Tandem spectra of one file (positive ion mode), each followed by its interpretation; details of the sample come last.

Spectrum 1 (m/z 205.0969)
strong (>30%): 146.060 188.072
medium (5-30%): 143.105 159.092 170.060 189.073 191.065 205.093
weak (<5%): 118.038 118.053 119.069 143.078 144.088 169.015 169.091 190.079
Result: Likely Tryptophan, NC(Cc1c[nH]c2ccccc12)C(=O)O (C11H12N2O2, [M+H]+). This scan alone may not settle the call. Elutes at 0.9 min.
Chance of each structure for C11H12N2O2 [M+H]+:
  Tryptophan, NC(Cc1c[nH]c2ccccc12)C(=O)O 0.87
  not listed 0.13
Peak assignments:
  188.072 = C11H10NO2+ (NH3 lost)
  170.060 = C11H8NO+ (H2O + NH3 lost)
  159.092 = C10H11N2+ tryptophan immonium
  146.060 = C9H8NO+ (C2H5NO lost)

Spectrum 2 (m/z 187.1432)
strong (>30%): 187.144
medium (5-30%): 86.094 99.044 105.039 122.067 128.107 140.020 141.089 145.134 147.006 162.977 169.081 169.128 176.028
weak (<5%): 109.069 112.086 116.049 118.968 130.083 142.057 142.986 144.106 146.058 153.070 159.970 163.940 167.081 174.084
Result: By mass alone: 145.134 C7H17N2O+, 128.107 C7H14NO+, 99.044 C5H7O2+. No formula scored well. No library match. Elutes at 0.8 min.

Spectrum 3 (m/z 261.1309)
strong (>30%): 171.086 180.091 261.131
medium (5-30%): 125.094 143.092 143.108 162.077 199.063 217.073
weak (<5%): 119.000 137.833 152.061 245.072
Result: Tentative composition C10H22NaO6+. Another ion of the same compound would help confirm this. Elutes at 1.0 min.

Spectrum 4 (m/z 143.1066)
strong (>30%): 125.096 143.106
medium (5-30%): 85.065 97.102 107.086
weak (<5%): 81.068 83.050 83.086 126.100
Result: C8H15O2+; most likely C8H14O2 as [M+H]+. No structure assigned. Elutes at 0.9 min.
Peak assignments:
  143.106 = C8H15O2+ precursor
  125.096 = C8H13O+ (H2O lost)
  107.086 = C8H11+ (2 H2O lost)
  97.102 = C7H13+ (CH2O2 lost)
  85.065 = C5H9O+ (C3H6O lost)
  83.086 = C6H11+ (C2H4O2 lost)
  83.050 = C5H7O+ (C3H8O lost)

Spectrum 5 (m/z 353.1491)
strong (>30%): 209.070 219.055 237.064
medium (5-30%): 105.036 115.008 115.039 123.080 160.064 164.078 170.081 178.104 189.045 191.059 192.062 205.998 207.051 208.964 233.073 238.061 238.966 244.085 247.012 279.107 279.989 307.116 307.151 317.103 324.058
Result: Tentative composition C20H21N2O4+. This scan alone may not settle the call. Elutes at 0.7 min.

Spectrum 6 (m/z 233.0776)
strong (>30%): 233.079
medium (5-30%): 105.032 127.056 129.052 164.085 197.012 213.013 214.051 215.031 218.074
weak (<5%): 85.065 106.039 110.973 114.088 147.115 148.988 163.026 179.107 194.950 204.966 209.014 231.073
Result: Tentative composition C11H14NaO4+. This scan alone may not settle the call. Elutes at 1.0 min.

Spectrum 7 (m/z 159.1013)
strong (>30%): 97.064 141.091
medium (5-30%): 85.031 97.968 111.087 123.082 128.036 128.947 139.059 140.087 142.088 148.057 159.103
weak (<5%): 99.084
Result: C8H15O3+; most likely C8H14O3 as [M+H]+. No structure assigned. This scan alone may not settle the call. Elutes at 1.1 min.
Peak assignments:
  159.103 = C8H15O3+ precursor
  141.091 = C8H13O2+ (H2O lost)
  97.064 = C6H9O+ (C2H6O2 lost)

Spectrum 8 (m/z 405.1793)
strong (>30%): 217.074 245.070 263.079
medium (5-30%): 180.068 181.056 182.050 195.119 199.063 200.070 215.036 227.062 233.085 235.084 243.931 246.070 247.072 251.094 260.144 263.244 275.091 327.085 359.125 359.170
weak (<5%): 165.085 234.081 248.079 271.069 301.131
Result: Tentative composition C24H25N2O4+. This scan alone may not settle the call. Elutes at 0.9 min.
Peak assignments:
  260.144 = C19H18N+ (C5H7NO4 lost)
  245.070 = C16H9N2O+ (C8H16O3 lost)
  235.084 = C12H13NO4+•
  217.074 = C12H11NO3+•
  200.070 = C12H10NO2+
  199.063 = C12H9NO2+•

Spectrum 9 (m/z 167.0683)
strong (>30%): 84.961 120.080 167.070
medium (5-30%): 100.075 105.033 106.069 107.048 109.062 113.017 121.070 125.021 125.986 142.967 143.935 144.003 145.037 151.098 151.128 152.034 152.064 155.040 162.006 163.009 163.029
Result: Likely inorganic or metal-containing ion. This scan alone may not settle the call. Elutes at 0.6 min.

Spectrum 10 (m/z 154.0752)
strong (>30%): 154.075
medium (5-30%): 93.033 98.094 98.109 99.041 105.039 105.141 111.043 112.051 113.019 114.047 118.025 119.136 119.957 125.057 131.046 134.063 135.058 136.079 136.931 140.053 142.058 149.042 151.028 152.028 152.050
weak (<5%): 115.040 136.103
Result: No formula scored well. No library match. Elutes at 0.7 min.

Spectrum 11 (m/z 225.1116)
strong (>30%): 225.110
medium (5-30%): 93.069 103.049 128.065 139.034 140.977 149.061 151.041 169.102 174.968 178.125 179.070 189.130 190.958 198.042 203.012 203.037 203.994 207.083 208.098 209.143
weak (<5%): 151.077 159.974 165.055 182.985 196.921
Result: Losses from the precursor: C2H6O to 179.070, C5H8O4 to 93.069. No formula scored well. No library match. Elutes at 0.8 min.

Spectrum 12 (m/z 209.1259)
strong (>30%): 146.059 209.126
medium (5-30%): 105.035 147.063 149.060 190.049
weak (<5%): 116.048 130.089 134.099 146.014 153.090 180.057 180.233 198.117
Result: Tentative composition C9H18N2NaO2+. Another ion of the same compound would help confirm this. Elutes at 0.7 min.

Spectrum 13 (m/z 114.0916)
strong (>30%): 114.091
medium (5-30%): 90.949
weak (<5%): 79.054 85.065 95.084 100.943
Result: Tentative composition C6H12NO+. Elutes at 1.0 min.

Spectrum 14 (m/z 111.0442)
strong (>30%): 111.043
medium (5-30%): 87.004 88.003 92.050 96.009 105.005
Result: Tentative composition C6H7O2+. This scan alone may not settle the call. Elutes at 0.6 min.

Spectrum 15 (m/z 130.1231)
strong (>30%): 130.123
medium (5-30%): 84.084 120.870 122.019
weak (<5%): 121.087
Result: Tentative composition C7H16NO+. This scan alone may not settle the call. Elutes at 1.2 min.

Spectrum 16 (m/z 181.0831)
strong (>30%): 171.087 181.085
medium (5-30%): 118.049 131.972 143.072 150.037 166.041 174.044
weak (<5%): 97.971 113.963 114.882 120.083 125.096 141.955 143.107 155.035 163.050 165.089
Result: By mass alone: 125.096 C8H13O+. No formula scored well. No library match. Elutes at 1.0 min.

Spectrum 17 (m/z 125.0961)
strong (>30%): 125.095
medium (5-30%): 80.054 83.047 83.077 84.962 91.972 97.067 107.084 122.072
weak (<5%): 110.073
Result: Tentative composition C8H13O+. Elutes at 0.9 min.

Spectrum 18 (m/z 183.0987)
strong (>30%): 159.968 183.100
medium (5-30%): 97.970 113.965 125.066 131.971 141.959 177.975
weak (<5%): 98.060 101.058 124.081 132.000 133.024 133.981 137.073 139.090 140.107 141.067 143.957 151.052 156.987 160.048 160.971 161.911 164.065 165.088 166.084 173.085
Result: Likely inorganic or metal-containing ion. This scan alone may not settle the call. Elutes at 0.9 min.

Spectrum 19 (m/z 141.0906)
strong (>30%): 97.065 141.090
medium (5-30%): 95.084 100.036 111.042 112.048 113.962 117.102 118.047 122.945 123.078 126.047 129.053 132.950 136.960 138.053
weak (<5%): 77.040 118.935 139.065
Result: Composition C8H13O2+; not identified further. This scan alone may not settle the call. Elutes at 1.1 min.
Peak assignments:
  141.090 = C8H13O2+ precursor
  97.065 = C6H9O+ (C2H4O lost)

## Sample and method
Organism or sample type: Homo sapiens
MS platform: maXis
Study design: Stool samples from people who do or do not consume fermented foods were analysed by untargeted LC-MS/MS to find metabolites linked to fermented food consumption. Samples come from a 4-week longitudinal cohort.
Run details: material: feces
Study: Danone fermentation study
Accession: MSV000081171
